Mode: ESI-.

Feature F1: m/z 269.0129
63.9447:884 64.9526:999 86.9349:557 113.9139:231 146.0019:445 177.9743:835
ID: Likely inorganic or metal-containing ion. Confidence 0.80. tR 12.9 min. Collision energy 77.

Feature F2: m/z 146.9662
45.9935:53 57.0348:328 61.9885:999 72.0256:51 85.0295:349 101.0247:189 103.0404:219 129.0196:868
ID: No confident match or formula. The spectrum may be mixed. tR 12.9 min. Collision energy 77.

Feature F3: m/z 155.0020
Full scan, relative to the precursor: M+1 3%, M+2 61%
59.0140:423[C2H3O2- (loss of CH4O3S)] 75.0092:435[C2H3O3- (loss of CH4O2S)] 89.9327:350 96.9604:999[HO4S- (loss of C3H6O)]
ID: Likely formula C3H8O5S ([M-H]-, ion C3H7O5S-). Class: Organic sulfuric acids and derivatives. Confidence 0.85. tR 12.9 min. Collision energy 77.

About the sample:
Mass spectrometer: Thermo Orbitrap Exploris 240
This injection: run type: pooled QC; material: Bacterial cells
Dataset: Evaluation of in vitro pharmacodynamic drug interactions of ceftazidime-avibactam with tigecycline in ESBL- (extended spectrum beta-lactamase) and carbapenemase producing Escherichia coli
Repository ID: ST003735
